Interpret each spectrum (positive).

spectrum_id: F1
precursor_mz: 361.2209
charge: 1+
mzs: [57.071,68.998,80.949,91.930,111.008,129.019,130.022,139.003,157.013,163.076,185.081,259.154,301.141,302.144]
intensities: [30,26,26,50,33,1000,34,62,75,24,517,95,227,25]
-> Likely Tributyl citrate, CCCCOC(=O)CC(O)(CC(=O)OCCCC)C(=O)OCCCC or a close isomer (C18H32O7, [M+H]+). (p = 0.89). Retention 1062 s.
Structure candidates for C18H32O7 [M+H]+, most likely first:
  Tributyl citrate, CCCCOC(=O)CC(O)(CC(=O)OCCCC)C(=O)OCCCC, p=0.40
  tris(2-methylpropyl) 2-hydroxypropane-1,2,3-tricarboxylate, CC(C)COC(=O)CC(O)(CC(=O)OCC(C)C)C(=O)OCC(C)C, p=0.05
  none of these, p=0.55
Peaks:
  129.019 C5H5O4+
  157.013 C6H5O5+
  185.081 C9H13O4+
  259.154 C13H23O5+

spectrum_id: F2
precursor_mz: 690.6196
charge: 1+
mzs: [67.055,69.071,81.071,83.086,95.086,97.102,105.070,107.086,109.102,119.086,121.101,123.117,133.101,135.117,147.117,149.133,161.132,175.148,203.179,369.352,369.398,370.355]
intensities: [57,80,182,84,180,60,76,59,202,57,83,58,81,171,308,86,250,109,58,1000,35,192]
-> Tentative composition C45H81NNaO2+. This ion alone may not settle the call. (p = 0.88). Retention 1034 s.
Peaks:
  67.055 C5H7+
  69.071 C5H9+
  81.071 C6H9+
  83.086 C6H11+
  95.086 C7H11+
  97.102 C7H13+
  105.070 C8H9+
  107.086 C8H11+
  109.102 C8H13+
  119.086 C9H11+
  121.101 C9H13+
  123.117 C9H15+
  133.101 C10H13+
  135.117 C10H15+
  147.117 C11H15+
  149.133 C11H17+
  161.132 C12H17+
  175.148 C13H19+

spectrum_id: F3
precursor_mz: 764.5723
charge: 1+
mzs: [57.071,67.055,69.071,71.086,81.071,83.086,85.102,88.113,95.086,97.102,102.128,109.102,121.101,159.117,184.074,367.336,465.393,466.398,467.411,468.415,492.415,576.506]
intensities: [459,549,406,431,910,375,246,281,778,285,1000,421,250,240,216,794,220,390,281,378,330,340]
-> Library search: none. No confident formula. Fragments with one fitting formula: 121.101 C9H13+, 109.102 C8H13+, 102.128 C6H16N+, 97.102 C7H13+, 95.086 C7H11+, 88.113 C5H14N+, 85.102 C6H13+, 83.086 C6H11+, 81.071 C6H9+, 71.086 C5H11+, 69.071 C5H9+, 67.055 C5H7+, 57.071 C4H9+. Retention 926 s.

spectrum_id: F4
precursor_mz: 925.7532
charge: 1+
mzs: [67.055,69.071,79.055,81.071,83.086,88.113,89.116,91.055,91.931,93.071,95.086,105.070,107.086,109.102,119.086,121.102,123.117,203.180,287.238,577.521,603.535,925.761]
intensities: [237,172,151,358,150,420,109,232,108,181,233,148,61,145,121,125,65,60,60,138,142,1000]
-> The ion is C57H106KO6+. Likely class: Glycerolipids. This ion alone may not settle the call. (p = 0.97). Retention 1025 s.
Peaks:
  67.055 C5H7+
  69.071 C5H9+
  79.055 C6H7+
  81.071 C6H9+
  83.086 C6H11+
  91.055 C7H7+
  93.071 C7H9+
  95.086 C7H11+
  105.070 C8H9+
  107.086 C8H11+
  109.102 C8H13+
  119.086 C9H11+
  121.102 C9H13+
  123.117 C9H15+
  203.180 C15H23+
  287.238 C20H31O+
  577.521 C37H69O4+
  603.535 C39H71O4+
  925.761 C57H106KO6+ precursor

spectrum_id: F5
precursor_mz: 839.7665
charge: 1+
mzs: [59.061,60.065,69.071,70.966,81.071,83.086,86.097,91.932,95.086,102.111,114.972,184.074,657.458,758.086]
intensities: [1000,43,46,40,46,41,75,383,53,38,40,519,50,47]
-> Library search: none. No confident formula. Fragments with one fitting formula: 95.086 C7H11+, 86.097 C5H12N+, 59.061 C2H7N2+. Retention 989 s.

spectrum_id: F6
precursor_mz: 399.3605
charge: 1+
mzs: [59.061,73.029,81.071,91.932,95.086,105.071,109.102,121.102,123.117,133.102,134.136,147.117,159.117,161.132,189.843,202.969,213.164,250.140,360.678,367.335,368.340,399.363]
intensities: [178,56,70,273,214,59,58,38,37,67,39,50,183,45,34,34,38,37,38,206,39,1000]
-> The ion is C28H47O+. (p = 0.99). Retention 977 s.
Structure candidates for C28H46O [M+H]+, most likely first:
  COC1CCC2(C)C(=CC=C3C2CCC2(C)C3CCC2C(C)CCCC(C)C)C1, p=0.25
  C=C1CCC(OC)CC1=CC=C1CCCC2(C)C1CCC2C(C)CCCC(C)C, p=0.06
  COC1CC2C3CCC(C(C)CC=CC(C)C)C3(C)CCC2C2(C)CCC3CC312, p=0.04
  none of these, p=0.65
Peaks:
  81.071 C6H9+
  95.086 C7H11+
  105.071 C8H9+
  109.102 C8H13+
  121.102 C9H13+
  123.117 C9H15+
  133.102 C10H13+
  147.117 C11H15+
  159.117 C12H15+
  161.132 C12H17+
  213.164 C16H21+
  367.335 C27H43+
  399.363 C28H47O+ precursor

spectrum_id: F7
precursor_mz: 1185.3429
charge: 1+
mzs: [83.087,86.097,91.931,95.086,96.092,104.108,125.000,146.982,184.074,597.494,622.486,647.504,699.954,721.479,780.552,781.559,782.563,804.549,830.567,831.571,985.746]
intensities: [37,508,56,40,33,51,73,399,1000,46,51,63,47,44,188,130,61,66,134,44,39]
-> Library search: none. No confident formula. Fragments with one fitting formula: 104.108 C5H14NO+, 86.097 C5H12N+. Retention 751 s.

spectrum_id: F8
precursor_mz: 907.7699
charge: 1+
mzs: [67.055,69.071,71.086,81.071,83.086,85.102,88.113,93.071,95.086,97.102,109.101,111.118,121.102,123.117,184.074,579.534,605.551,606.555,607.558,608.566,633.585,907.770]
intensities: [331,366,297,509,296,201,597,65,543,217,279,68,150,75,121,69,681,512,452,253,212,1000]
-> Tentative composition C57H104NaO6+. Retention 1036 s.
Peaks:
  67.055 C5H7+
  69.071 C5H9+
  71.086 C5H11+
  81.071 C6H9+
  83.086 C6H11+
  85.102 C6H13+
  93.071 C7H9+
  95.086 C7H11+
  97.102 C7H13+
  109.101 C8H13+
  111.118 C8H15+
  121.102 C9H13+
  123.117 C9H15+
  907.770 C57H104NaO6+ precursor

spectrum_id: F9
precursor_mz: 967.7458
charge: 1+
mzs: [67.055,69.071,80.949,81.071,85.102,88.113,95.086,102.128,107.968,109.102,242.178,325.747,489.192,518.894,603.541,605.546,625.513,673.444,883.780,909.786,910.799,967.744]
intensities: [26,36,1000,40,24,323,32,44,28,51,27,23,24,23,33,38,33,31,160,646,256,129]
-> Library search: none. No confident formula. Fragments with one fitting formula: 109.102 C8H13+, 88.113 C5H14N+. Retention 1026 s.

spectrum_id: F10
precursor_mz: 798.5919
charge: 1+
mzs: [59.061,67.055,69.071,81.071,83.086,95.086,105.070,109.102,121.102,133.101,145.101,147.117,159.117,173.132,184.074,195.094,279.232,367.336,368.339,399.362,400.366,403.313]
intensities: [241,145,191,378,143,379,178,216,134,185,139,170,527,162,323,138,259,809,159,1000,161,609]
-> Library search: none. No confident formula. Fragments with one fitting formula: 121.102 C9H13+, 109.102 C8H13+, 105.070 C8H9+, 95.086 C7H11+, 83.086 C6H11+, 81.071 C6H9+, 69.071 C5H9+, 67.055 C5H7+, 59.061 C2H7N2+. Retention 955 s.

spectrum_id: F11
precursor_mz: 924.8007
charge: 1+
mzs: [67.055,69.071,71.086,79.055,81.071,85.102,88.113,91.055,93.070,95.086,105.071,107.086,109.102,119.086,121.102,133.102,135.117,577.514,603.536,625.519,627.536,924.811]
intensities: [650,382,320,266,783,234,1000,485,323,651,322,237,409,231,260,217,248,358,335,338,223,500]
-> Tentative composition C58H108NaO6+. What was isolated is the M+1 isotope of that ion. (p = 0.75). Retention 1030 s.

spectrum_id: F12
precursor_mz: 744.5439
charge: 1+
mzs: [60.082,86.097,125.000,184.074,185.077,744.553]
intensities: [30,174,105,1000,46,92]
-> Tentative composition C41H77NO8P+. What was isolated is the M+2 isotope of that ion. (p = 0.58). Retention 757 s.

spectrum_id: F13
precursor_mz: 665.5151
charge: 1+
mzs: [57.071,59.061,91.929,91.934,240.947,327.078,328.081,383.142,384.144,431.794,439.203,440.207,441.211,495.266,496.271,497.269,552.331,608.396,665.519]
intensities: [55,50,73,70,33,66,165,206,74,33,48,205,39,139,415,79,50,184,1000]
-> Tentative composition C41H70NaO5+. This ion alone may not settle the call. Much of the strong signal is not assigned to this ion. Retention 810 s.

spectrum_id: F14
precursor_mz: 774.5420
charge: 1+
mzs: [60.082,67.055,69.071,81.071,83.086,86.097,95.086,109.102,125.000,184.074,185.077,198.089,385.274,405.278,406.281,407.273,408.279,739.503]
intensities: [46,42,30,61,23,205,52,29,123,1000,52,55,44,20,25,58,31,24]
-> Tentative composition C45H77NO7P+. This scan alone may not settle the call. (p = 0.90). Retention 759 s.
Peaks:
  60.082 C3H10N+
  67.055 C5H7+
  81.071 C6H9+
  86.097 C5H12N+
  95.086 C7H11+
  125.000 C2H6O4P+
  184.074 C5H15NO4P+
  198.089 C6H17NO4P+

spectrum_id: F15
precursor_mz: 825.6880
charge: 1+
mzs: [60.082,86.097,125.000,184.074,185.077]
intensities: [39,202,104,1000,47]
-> Tentative composition C48H94N2O6P+. This scan alone may not settle the call. (p = 0.81). Retention 833 s.
Peaks:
  86.097 C5H12N+
  125.000 C2H6O4P+
  184.074 C5H15NO4P+

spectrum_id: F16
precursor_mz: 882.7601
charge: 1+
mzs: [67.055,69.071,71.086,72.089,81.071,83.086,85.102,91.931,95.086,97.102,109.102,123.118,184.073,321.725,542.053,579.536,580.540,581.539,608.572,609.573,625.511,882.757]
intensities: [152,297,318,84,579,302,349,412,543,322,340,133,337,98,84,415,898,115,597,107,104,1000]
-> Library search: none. No confident formula. Fragments with one fitting formula: 123.118 C9H15+, 109.102 C8H13+, 97.102 C7H13+, 95.086 C7H11+, 85.102 C6H13+, 83.086 C6H11+, 81.071 C6H9+, 71.086 C5H11+, 69.071 C5H9+, 67.055 C5H7+. Retention 1048 s.

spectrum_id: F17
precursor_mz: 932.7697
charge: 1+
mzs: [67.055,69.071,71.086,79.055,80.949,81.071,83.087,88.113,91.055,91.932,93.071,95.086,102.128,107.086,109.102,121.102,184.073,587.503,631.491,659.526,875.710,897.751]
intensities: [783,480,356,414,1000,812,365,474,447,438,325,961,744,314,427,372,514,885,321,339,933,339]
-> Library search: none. No confident formula. Fragments with one fitting formula: 121.102 C9H13+, 109.102 C8H13+, 107.086 C8H11+, 102.128 C6H16N+, 95.086 C7H11+, 93.071 C7H9+, 91.055 C7H7+, 88.113 C5H14N+, 83.087 C6H11+, 81.071 C6H9+, 79.055 C6H7+, 71.086 C5H11+, 69.071 C5H9+, 67.055 C5H7+. Retention 951 s.

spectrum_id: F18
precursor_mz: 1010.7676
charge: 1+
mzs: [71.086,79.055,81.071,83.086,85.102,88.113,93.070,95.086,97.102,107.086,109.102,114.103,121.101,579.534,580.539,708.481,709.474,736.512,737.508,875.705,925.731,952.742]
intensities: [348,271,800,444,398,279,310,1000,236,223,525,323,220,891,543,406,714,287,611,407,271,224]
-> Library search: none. No confident formula. Fragments with one fitting formula: 121.101 C9H13+, 109.102 C8H13+, 107.086 C8H11+, 97.102 C7H13+, 95.086 C7H11+, 93.070 C7H9+, 88.113 C5H14N+, 85.102 C6H13+, 83.086 C6H11+, 81.071 C6H9+, 79.055 C6H7+, 71.086 C5H11+. Retention 959 s.

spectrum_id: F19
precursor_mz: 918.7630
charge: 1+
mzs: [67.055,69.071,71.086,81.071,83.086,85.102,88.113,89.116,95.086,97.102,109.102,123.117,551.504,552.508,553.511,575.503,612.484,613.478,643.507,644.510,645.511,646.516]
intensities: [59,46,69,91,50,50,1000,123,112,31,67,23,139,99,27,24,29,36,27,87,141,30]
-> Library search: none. No confident formula. Fragments with one fitting formula: 109.102 C8H13+, 95.086 C7H11+, 88.113 C5H14N+, 85.102 C6H13+, 81.071 C6H9+, 71.086 C5H11+, 67.055 C5H7+. Retention 973 s.

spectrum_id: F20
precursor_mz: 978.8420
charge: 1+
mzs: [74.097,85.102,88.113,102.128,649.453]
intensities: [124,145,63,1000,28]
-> Tentative composition C63H112NO6+. (p = 0.84). Retention 946 s.
Peaks:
  85.102 C6H13+

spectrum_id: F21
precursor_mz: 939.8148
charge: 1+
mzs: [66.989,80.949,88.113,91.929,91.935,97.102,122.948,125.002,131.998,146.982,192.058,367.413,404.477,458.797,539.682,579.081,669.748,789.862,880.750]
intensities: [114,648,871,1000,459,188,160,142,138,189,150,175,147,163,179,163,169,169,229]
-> Tentative composition C59H107N2O6+. This ion alone may not settle the call. Retention 1055 s.

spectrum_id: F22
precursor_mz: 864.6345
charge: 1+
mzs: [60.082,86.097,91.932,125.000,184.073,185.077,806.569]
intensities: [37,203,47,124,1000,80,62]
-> A weak lead: PC 42:6, C50H88NO8P, [M+H]+. What was isolated is the M+2 isotope of that ion. (p = 0.59). Retention 802 s.

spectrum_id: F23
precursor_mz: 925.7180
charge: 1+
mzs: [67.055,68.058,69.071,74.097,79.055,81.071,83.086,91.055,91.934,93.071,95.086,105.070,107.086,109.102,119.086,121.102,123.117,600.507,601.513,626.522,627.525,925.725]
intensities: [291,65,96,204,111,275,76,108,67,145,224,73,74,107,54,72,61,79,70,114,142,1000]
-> Tentative composition C59H98NaO6+. Retention 958 s.
Peaks:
  67.055 C5H7+
  69.071 C5H9+
  79.055 C6H7+
  81.071 C6H9+
  83.086 C6H11+
  91.055 C7H7+
  93.071 C7H9+
  95.086 C7H11+
  105.070 C8H9+
  107.086 C8H11+
  109.102 C8H13+
  119.086 C9H11+
  121.102 C9H13+
  123.117 C9H15+
  925.725 C59H98NaO6+ precursor

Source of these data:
Organism or sample type: Homo sapiens
Acquired on: Q-Exactive
Preparation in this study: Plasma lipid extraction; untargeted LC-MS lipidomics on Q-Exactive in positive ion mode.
Clinical group: early-stage lung cancer
Method: positive mode LC-MS, Q-Exactive
Material: plasma
Study: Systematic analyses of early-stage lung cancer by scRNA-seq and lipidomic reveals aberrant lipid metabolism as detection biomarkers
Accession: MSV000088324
